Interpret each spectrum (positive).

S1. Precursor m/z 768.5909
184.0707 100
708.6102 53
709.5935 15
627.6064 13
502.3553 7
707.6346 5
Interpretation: Main product ions: 709.5935 C43H82O5P+, 627.6064 C43H79O2+. Best ion formula, uncertain: C44H83NO7P+. Retention 20.2 min.

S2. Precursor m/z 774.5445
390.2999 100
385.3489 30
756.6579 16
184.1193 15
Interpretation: Best ion formula, uncertain: C45H77NO7P+. A better scan would help confirm this. Retention 19.8 min.

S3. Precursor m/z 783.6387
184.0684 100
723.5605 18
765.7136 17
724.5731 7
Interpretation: Best ion formula, uncertain: C45H88N2O6P+. A better scan would help confirm this. Retention 20.7 min.

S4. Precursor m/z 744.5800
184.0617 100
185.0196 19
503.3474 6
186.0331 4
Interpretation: Best ion formula, uncertain: C42H81NO7P+. What was isolated is the M+2 isotope of that ion. Retention 19.9 min.

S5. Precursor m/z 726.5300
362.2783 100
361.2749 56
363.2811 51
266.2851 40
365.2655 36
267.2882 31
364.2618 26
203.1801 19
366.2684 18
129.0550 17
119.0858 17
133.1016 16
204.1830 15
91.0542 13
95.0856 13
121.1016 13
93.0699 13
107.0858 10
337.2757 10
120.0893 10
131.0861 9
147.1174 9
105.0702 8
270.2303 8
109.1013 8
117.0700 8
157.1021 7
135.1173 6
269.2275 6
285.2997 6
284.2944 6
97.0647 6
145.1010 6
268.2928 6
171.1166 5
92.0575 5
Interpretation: By mass alone: 133.1016 C10H13+, 129.0550 C6H9O3+, 119.0858 C9H11+, 95.0856 C7H11+, 91.0542 C7H7+. No formula scored well. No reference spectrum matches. Retention 20.2 min.

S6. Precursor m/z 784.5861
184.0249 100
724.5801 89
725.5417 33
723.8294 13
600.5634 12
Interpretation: Tentatively the lipid PC 36:3 (C44H82NO8P, [M+H]+). A better scan would help confirm this. Retention 20.2 min.

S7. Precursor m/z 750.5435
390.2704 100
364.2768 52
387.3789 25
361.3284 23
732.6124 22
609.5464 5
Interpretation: Composition C43H77NO7P+; not identified further. A better scan would help confirm this. Retention 20.3 min.

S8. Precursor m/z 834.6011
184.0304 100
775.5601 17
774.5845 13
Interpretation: C48H85NO8P+; most likely C48H84NO8P as [M+H]+. No structure assigned. Retention 20.1 min.

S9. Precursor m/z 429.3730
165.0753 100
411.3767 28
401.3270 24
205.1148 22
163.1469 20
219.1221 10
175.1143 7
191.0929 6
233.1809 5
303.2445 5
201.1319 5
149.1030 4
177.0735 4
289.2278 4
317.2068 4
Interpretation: Composition C29H49O2+; not identified further. A better scan would help confirm this. Some main peaks are unassigned, so the spectrum may be mixed. Retention 20.7 min.

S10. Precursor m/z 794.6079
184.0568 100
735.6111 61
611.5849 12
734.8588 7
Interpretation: Composition C46H85NO7P+; not identified further. A better scan would help confirm this. Retention 19.9 min.

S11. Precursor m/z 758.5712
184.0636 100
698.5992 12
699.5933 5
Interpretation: Best ion formula, uncertain: C42H81NO8P+. A better scan would help confirm this. Retention 19.9 min.

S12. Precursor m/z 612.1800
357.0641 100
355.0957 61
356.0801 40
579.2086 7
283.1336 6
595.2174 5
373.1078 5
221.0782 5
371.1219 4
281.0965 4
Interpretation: Reads as siloxane background ion. A better scan would help confirm this. Retention 20.5 min.

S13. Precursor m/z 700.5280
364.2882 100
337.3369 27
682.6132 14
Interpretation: Probably PE 34:1, C39H76NO8P, as [M+H-H2O]+. A better scan would help confirm this. Retention 20.5 min.

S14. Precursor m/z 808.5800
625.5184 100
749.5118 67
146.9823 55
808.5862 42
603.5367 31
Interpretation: Best ion formula, uncertain: C44H84NNaO8P+. Retention 20.8 min.

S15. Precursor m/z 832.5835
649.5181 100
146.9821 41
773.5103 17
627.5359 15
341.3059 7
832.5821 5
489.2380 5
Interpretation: Precursor loses C3H9N to 773.5103. Fragment formulas: 773.5103 C43H75NaO8P+, 146.9821 C2H5NaO4P+. Tentatively the lipid PC 38:4 (C46H84NO8P, [M+Na]+). Retention 20.6 min.

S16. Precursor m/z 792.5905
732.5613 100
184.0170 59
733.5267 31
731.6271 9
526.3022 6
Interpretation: Best ion formula, uncertain: C46H83NO7P+. A better scan would help confirm this. Some main peaks are unassigned, so the spectrum may be mixed. Retention 19.9 min.

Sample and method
Organism or sample type: Homo sapiens
MS platform: LTQ Velos ETD
This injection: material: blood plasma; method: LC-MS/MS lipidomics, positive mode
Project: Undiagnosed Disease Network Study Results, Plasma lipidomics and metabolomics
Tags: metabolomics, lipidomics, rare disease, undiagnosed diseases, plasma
